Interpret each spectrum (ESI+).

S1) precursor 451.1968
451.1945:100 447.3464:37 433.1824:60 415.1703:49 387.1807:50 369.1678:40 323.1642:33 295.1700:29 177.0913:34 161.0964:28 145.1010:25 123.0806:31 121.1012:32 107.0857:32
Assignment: Small ions: 145.1010 C11H13+, 123.0806 C8H11O+, 121.1012 C9H13+, 107.0857 C8H11+. No confident formula. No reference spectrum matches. Retention 382 s.

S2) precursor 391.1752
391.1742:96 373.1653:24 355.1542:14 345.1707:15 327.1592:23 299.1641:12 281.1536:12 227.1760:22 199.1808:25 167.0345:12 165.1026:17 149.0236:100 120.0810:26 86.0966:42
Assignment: Small ions: 165.1026 C9H13N2O+, 120.0810 C8H10N+, 86.0966 C5H12N+. No confident formula. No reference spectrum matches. Retention 383 s.

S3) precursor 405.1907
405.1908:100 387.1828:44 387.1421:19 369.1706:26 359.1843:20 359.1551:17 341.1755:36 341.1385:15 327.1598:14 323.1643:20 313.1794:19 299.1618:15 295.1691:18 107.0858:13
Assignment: Small ions: 107.0858 C8H11+. No confident formula. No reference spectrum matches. Retention 383 s.

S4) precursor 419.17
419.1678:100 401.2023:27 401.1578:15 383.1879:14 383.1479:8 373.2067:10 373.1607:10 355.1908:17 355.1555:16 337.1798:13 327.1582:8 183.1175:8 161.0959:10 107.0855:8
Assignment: Small ions: 161.0959 C11H13O+, 107.0855 C8H11+. No confident formula. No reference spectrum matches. Retention 385 s.

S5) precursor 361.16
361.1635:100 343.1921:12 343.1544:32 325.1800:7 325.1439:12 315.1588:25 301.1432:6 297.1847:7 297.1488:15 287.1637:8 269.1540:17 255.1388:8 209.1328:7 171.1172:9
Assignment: Small ions: 171.1172 C13H15+. No confident formula. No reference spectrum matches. Retention 385 s.

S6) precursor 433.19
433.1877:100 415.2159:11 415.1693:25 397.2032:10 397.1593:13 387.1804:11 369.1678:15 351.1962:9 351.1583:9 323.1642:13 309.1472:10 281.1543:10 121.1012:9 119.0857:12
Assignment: Small ions: 121.1012 C9H13+, 119.0857 C9H11+. No confident formula. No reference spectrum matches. Retention 386 s.

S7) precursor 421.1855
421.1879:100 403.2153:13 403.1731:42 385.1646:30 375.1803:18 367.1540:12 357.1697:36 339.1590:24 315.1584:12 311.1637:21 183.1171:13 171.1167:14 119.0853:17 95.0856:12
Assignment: Small ions: 171.1167 C13H15+, 119.0853 C9H11+, 95.0856 C7H11+. No confident formula. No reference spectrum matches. Retention 386 s.

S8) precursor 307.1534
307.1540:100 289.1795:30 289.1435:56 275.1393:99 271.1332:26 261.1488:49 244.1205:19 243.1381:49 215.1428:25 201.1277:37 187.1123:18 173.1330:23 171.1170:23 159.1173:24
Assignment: Small ions: 173.1330 C13H17+, 171.1170 C13H15+, 159.1173 C12H15+. No confident formula. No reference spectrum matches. Retention 387 s.

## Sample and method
Source given for the study: environmental samples
Instrument: Q Exactive
Study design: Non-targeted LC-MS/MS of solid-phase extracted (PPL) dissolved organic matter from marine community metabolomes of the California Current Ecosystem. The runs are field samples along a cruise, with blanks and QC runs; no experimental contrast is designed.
Material: seawater dissolved organic matter
Extract: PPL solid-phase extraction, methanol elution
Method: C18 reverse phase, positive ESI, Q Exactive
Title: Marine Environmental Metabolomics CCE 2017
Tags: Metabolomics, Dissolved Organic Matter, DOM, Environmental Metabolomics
